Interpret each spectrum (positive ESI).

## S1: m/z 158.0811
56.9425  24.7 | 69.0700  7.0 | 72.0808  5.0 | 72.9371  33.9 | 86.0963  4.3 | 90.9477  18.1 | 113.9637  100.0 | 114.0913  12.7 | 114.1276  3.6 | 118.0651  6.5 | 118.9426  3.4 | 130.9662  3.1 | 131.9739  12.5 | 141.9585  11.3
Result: The ion is C7H12NO3+. This scan alone may not settle the call. Much of the strong signal is not assigned to this ion. Retention 125 s.

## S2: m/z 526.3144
57.0702  25.4 C4H9+ | 60.0447  10.5 C2H6NO+ | 70.0653  9.8 C4H8N+ | 71.0856  14.4 C5H11+ | 84.0808  7.8 C5H10N+ | 85.1012  9.1 C6H13+ | 88.0394  61.8 C3H6NO2+ | 95.0855  12.2 C7H11+ | 98.9843  27.8 H4O4P+ | 106.0499  27.9 C3H8NO3+ | 155.0103  23.0 C3H8O5P+ | 341.3052  100.0 C21H41O3+ loss of C3H8NO6P | 354.3006  9.0 C21H40NO3+ loss of C3H9O6P | 421.2709  20.3 C21H42O6P+ loss of C3H7NO3
Result: Tentatively the lipid LPS 18:0 (C24H48NO9P, [M+H]+). Estimated probability 0.69. Retention 159 s.

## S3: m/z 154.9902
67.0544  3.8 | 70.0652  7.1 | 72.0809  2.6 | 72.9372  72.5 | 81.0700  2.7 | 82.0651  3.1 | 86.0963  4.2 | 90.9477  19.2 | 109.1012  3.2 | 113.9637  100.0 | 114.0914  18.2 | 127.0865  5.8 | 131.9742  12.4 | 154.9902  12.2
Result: Reads as inorganic or metal-containing ion. Estimated probability 0.80. Retention 159 s.

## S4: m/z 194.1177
58.0654  20.0 C3H8N+ loss of C8H8O2 | 70.0650  2.0 | 98.0598  1.9 | 107.0492  13.9 C7H7O+ loss of C4H9NO | 111.9680  1.8 | 120.0807  4.8 C8H10N+ loss of C3H6O2 | 135.0441  76.5 C8H7O2+ loss of C3H9N | 148.0759  5.0 C9H10NO+ loss of C2H6O | 148.1116  2.0 | 152.0701  2.4 | 153.0412  3.2 | 166.0855  2.0 | 176.0699  4.6 | 194.1171  100.0 C11H16NO2+ precursor
Result: [M]+ of C11H16NO2; best candidate, uncertain: (4-carboxyphenyl)methyl-trimethylazanium, C[N+](C)(C)Cc1ccc(C(=O)O)cc1. Estimated probability 0.55. Retention 182 s.
Ranked candidates for C11H16NO2 [M]+: 55% (4-carboxyphenyl)methyl-trimethylazanium, C[N+](C)(C)Cc1ccc(C(=O)O)cc1 | 6% (3-carboxyphenyl)methyl-trimethylazanium, C[N+](C)(C)Cc1cccc(C(=O)O)c1 | 39% something else

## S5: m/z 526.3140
57.0702  29.2 C4H9+ | 60.0446  12.5 C2H6NO+ | 69.0700  6.1 C5H9+ | 71.0856  17.1 C5H11+ | 81.0699  8.4 C6H9+ | 85.1012  9.3 C6H13+ | 88.0393  68.3 C3H6NO2+ | 95.0855  12.2 C7H11+ | 98.9842  32.0 H4O4P+ | 106.0499  30.6 C3H8NO3+ | 155.0103  24.7 C3H8O5P+ | 341.3049  100.0 C21H41O3+ loss of C3H8NO6P | 354.2999  9.0 C21H40NO3+ loss of C3H9O6P | 421.2712  22.2 C21H42O6P+ loss of C3H7NO3
Result: Tentatively the lipid LPS 18:0 (C24H48NO9P, [M+H]+). Estimated probability 0.70. Retention 170 s.

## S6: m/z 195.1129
70.0652  49.2 C4H8N+ loss of C6H7NO2 | 81.0699  7.7 C6H9+ loss of C4H6N2O2 | 89.0597  36.4 | 91.0541  7.6 C7H7+ loss of C3H8N2O2 | 98.0602  22.9 C5H8NO+ loss of C5H7NO | 109.9588  8.1 | 125.0709  6.8 C6H9N2O+ loss of C4H6O | 133.0863  7.9 | 136.0476  7.8 | 149.1072  6.5 C9H13N2+ loss of CH2O2 | 151.0613  8.7 | 167.1179  6.5 C9H15N2O+ loss of CO | 171.0468  8.5 | 195.1131  100.0 C10H15N2O2+ precursor
Result: [M+H]+ of C10H14N2O2; a weak lead is O=C1C2CCCN2C(=O)C2CCCN12 or something close to it. Estimated probability 0.65. Retention 160 s.
Ranked candidates for C10H14N2O2 [M+H]+: 65% O=C1C2CCCN2C(=O)C2CCCN12 | 12% C=CCC1NC(=O)C2CCCN2C1=O | 23% something else

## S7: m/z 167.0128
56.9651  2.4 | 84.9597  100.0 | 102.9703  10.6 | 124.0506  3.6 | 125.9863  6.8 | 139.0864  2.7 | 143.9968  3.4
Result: Reads as inorganic or metal-containing ion. Estimated probability 0.80. Retention 144 s.

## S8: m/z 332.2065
57.0702  4.1 C4H9+ | 70.0654  3.9 | 71.0856  3.9 | 81.0700  11.5 C6H9+ | 93.0700  11.9 C7H9+ | 95.0856  6.1 C7H11+ | 107.0856  11.3 C8H11+ | 109.1011  5.5 C8H13+ | 113.0594  4.2 C6H9O2+ | 120.0808  90.5 C8H10N+ | 138.0912  5.2 C8H12NO+ loss of C8H18O5 | 180.1019  100.0 C10H14NO2+ loss of C6H16O4 | 227.9367  6.2 | 314.0846  48.2
Result: Ion formula probably C16H30NO6+. This scan alone may not settle the call. Estimated probability 0.76. Retention 156 s.

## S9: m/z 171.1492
55.0546  17.6 C4H7+ loss of C5H12N2O | 69.0701  5.1 C5H9+ loss of C4H10N2O | 72.0445  75.7 C3H6NO+ loss of C6H13N | 72.0809  4.9 C4H10N+ loss of C5H9NO | 74.0238  3.7 | 83.0855  20.8 C6H11+ loss of C3H8N2O | 84.0444  58.1 C4H6NO+ loss of C5H13N | 86.0964  3.6 C5H12N+ loss of C4H7NO | 89.0710  69.6 C3H9N2O+ loss of C6H10 | 107.0856  2.9 | 126.0551  6.0 | 126.0913  5.0 C7H12NO+ loss of C2H7N | 130.0500  44.0 | 171.1492  100.0 C9H19N2O+ precursor
Result: C9H19N2O+; most likely C9H18N2O as [M+H]+. No structure assigned. Estimated probability 0.77. Retention 165 s.
Ranked candidates for C9H18N2O [M+H]+: 41% 3-Cyclohexyl-1,1-dimethylurea, CN(C)C(=O)NC1CCCCC1 | 59% something else

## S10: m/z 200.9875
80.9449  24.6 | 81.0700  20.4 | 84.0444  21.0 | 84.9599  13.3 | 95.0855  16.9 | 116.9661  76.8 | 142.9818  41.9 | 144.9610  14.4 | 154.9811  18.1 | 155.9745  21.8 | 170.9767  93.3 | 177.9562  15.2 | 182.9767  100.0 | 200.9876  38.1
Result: Reads as inorganic or metal-containing ion. Estimated probability 0.80. Retention 126 s.

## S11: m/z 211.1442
70.0652  58.0 C4H8N+ loss of C7H11NO2 | 72.0808  10.8 C4H10N+ loss of C7H9NO2 | 81.0700  7.0 C6H9+ loss of C5H10N2O2 | 84.0445  8.3 C4H6NO+ loss of C7H13NO | 86.0965  33.8 C5H12N+ loss of C6H7NO2 | 95.0855  7.3 C7H11+ loss of C4H8N2O2 | 98.0600  20.3 C5H8NO+ loss of C6H11NO | 105.0336  13.5 C7H5O+ loss of C4H14N2O | 114.0914  7.1 C6H12NO+ loss of C5H7NO | 149.0595  13.0 | 165.1020  8.0 C9H13N2O+ loss of C2H6O | 183.1133  7.2 C9H15N2O2+ loss of C2H4 | 183.1498  7.3 C10H19N2O+ loss of CO | 211.1443  100.0 C11H19N2O2+ precursor
Result: Likely Cyclo(proline-leucine), CC(C)CC1NC(=O)C2CCCN2C1=O or a close isomer (C11H18N2O2, [M+H]+). Class: Carboxylic acids and derivatives. Estimated probability 0.81. Retention 161 s.
Ranked candidates for C11H18N2O2 [M+H]+: 46% Cyclo(proline-leucine), CC(C)CC1NC(=O)C2CCCN2C1=O | 3% CC(C)C1CC(=O)N2CCCC2C(=O)N1 | 51% something else

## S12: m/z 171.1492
55.0546  18.1 C4H7+ loss of C5H12N2O | 69.0699  4.9 C5H9+ loss of C4H10N2O | 72.0445  78.1 C3H6NO+ loss of C6H13N | 72.0808  4.7 C4H10N+ loss of C5H9NO | 74.0237  3.4 | 83.0855  20.7 C6H11+ loss of C3H8N2O | 84.0444  72.1 C4H6NO+ loss of C5H13N | 86.0963  2.7 | 89.0710  75.6 C3H9N2O+ loss of C6H10 | 126.0552  5.7 | 126.0913  4.3 C7H12NO+ loss of C2H7N | 130.0500  52.9 | 143.1179  2.7 | 171.1492  100.0 C9H19N2O+ precursor
Result: C9H19N2O+; most likely C9H18N2O as [M+H]+. No structure assigned. Estimated probability 0.77. Retention 176 s.
Ranked candidates for C9H18N2O [M+H]+: 41% 3-Cyclohexyl-1,1-dimethylurea, CN(C)C(=O)NC1CCCCC1 | 59% something else

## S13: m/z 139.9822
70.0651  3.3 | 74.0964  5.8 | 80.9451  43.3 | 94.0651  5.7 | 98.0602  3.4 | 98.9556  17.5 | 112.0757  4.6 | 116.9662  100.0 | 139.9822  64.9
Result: Reads as inorganic or metal-containing ion. Estimated probability 0.80. Retention 141 s.

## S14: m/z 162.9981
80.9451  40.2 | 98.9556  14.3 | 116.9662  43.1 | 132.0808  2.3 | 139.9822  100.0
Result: Reads as inorganic or metal-containing ion. Estimated probability 0.80. Retention 145 s.

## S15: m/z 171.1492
55.0546  20.7 C4H7+ loss of C5H12N2O | 69.0701  5.7 C5H9+ loss of C4H10N2O | 72.0445  75.6 C3H6NO+ loss of C6H13N | 72.0808  6.4 C4H10N+ loss of C5H9NO | 83.0856  22.5 C6H11+ loss of C3H8N2O | 84.0444  6.7 C4H6NO+ loss of C5H13N | 86.0965  5.3 C5H12N+ loss of C4H7NO | 88.9526  6.8 | 89.0710  74.2 C3H9N2O+ loss of C6H10 | 107.0855  5.1 C8H11+ loss of CH8N2O | 116.9661  6.9 | 126.0550  6.3 | 142.9821  5.7 | 171.1492  100.0 C9H19N2O+ precursor
Result: C9H19N2O+; most likely C9H18N2O as [M+H]+. No structure assigned. Estimated probability 0.85. Retention 133 s.
Ranked candidates for C9H18N2O [M+H]+: 27% 3-Cyclohexyl-1,1-dimethylurea, CN(C)C(=O)NC1CCCCC1 | 73% something else

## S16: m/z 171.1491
55.0546  17.1 C4H7+ loss of C5H12N2O | 57.0702  12.8 C4H9+ loss of C5H10N2O | 72.0444  73.9 C3H6NO+ loss of C6H13N | 72.9372  7.0 | 83.0855  20.7 C6H11+ loss of C3H8N2O | 84.0444  47.7 C4H6NO+ loss of C5H13N | 89.0709  69.4 C3H9N2O+ loss of C6H10 | 116.9632  9.2 | 126.0549  6.7 | 126.0913  6.0 C7H12NO+ loss of C2H7N | 130.0499  36.8 | 160.9895  9.4 | 162.9897  6.3 | 171.1491  100.0 C9H19N2O+ precursor
Result: C9H19N2O+; most likely C9H18N2O as [M+H]+. No structure assigned. Estimated probability 0.84. Retention 155 s.
Ranked candidates for C9H18N2O [M+H]+: 45% 3-Cyclohexyl-1,1-dimethylurea, CN(C)C(=O)NC1CCCCC1 | 55% something else

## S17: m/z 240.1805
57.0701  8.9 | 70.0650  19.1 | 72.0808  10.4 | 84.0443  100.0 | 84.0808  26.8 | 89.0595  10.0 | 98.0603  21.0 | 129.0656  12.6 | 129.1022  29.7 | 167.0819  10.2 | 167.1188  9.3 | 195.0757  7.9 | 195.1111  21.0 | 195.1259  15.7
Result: Low-mass fragments fit 129.1022 C6H13N2O+. Formula: undetermined. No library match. Retention 132 s.

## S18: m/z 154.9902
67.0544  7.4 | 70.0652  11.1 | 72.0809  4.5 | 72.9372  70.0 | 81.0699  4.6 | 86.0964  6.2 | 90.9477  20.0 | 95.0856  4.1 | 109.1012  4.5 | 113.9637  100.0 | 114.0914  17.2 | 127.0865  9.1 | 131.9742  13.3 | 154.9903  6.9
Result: Probably not a sample metabolite as such: iron adduct ion, FeC4H7N2O+. Estimated probability 0.96. Retention 147 s.

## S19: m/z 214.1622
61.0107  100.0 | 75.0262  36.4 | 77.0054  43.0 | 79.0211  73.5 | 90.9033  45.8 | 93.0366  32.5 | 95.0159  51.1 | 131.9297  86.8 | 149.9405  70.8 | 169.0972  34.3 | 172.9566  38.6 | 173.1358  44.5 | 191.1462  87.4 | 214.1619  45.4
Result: Ion formula probably C12H24NS+. The call may need more than this one scan. Much of the strong signal is not assigned to this ion. Retention 162 s.

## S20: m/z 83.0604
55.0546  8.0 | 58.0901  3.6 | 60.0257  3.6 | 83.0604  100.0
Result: The ion is C4H7N2+. Retention 147 s.

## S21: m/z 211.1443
55.0546  22.9 C4H7+ loss of C7H12N2O2 | 69.0699  16.7 C5H9+ loss of C6H10N2O2 | 70.0652  50.0 C4H8N+ loss of C7H11NO2 | 72.0808  49.6 C4H10N+ loss of C7H9NO2 | 81.0699  20.9 C6H9+ loss of C5H10N2O2 | 83.0855  15.5 C6H11+ loss of C5H8N2O2 | 84.0445  17.9 C4H6NO+ loss of C7H13NO | 86.0962  37.3 C5H12N+ loss of C6H7NO2 | 88.0757  100.0 C4H10NO+ loss of C7H9NO | 100.0393  18.3 C4H6NO2+ loss of C7H13N | 107.0855  19.0 C8H11+ loss of C3H8N2O2 | 125.0708  21.0 C6H9N2O+ loss of C5H10O | 168.1021  22.2 C9H14NO2+ loss of C2H5N | 195.1131  17.1 C10H15N2O2+ loss of CH4
Result: Ion formula probably C11H19N2O2+. Estimated probability 0.86. Retention 149 s.

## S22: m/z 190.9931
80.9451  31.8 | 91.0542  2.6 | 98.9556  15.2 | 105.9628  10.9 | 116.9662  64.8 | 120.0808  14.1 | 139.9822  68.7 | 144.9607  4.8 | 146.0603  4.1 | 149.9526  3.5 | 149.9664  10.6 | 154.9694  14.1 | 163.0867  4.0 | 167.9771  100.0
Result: Reads as inorganic or metal-containing ion. Estimated probability 0.80. Retention 135 s.

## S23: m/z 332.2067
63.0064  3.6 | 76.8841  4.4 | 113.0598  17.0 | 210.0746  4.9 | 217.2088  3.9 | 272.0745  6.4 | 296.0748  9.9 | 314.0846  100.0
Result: Ion formula probably C16H30NO6+. This scan alone may not settle the call. Retention 131 s.

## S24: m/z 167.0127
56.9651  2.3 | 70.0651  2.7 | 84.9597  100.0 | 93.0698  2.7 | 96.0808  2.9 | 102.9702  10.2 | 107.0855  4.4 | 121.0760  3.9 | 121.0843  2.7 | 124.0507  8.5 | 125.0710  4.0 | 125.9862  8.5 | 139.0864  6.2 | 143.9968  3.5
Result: Reads as inorganic or metal-containing ion. This scan alone may not settle the call. Estimated probability 0.78. Retention 155 s.

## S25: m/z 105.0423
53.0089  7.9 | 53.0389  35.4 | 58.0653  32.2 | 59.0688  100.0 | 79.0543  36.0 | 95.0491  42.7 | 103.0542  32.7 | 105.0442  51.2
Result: The ion is C4H6N2Na+. Another ion of the same compound would help confirm this. Retention 168 s.

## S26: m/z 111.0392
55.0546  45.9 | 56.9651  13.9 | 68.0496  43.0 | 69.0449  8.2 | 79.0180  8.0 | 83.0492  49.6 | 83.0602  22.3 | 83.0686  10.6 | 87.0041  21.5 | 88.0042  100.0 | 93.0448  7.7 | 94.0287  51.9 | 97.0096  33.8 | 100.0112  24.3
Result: Formula: undetermined. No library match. Retention 150 s.

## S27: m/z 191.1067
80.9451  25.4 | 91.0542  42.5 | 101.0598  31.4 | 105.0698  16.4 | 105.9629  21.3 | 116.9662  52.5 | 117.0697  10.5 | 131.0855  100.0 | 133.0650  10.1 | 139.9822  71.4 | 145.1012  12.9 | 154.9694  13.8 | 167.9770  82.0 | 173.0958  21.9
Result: The ion is C12H15O2+. This scan alone may not settle the call. Retention 157 s.

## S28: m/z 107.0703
53.0389  6.4 C4H5+ loss of 3 H2O | 56.0481  4.5 | 56.9649  5.3 | 63.0443  4.9 C2H7O2+ loss of C2H4O | 79.0542  27.9 | 80.9450  4.3 | 84.0149  5.7 | 89.0597  100.0 C4H9O2+ loss of H2O | 91.0542  19.4 | 95.0491  8.2 | 105.0698  8.6
Result: C4H11O3+; most likely C4H10O3 as [M+H]+. No structure assigned. This scan alone may not settle the call. Estimated probability 0.90. Retention 151 s.
Ranked candidates for C4H10O3 [M+H]+: 44% 1,2,4-Butanetriol, OCCC(O)CO | 15% Diethylene glycol, OCCOCCO | 10% 1-Deoxy-threitol, CC(O)C(O)CO | 31% something else

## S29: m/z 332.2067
55.0545  6.6 C4H7+ | 70.0653  59.3 C4H8N+ | 72.0809  30.4 C4H10N+ | 84.0442  11.9 C4H6NO+ | 84.0808  28.6 C5H10N+ | 86.0965  42.1 C5H12N+ | 110.0716  16.5 | 113.0596  45.4 C6H9O2+ | 120.0807  16.3 C8H10N+ | 129.1025  12.6 | 143.0320  7.5 | 236.8804  7.1 | 314.0845  100.0
Result: C16H30NO6+; most likely C16H29NO6 as [M+H]+. No structure assigned. Estimated probability 0.77. Retention 142 s.
Ranked candidates for C16H29NO6 [M+H]+: 16% 3-hydroxyundecanoyl glutamic acid, CCCCCCCCC(O)CC(=O)NC(CCC(=O)O)C(=O)O (in silico) | 84% something else

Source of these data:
Acquired on: Q Exactive
Study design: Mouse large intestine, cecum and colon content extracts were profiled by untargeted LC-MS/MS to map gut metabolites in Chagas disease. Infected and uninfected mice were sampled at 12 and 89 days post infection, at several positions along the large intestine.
Sample metadata: method: reverse phase C8, positive ESI, Q Exactive Plus, ddMS2; run type: blank
Dataset: Mice GIMap Large-Intestine Positive
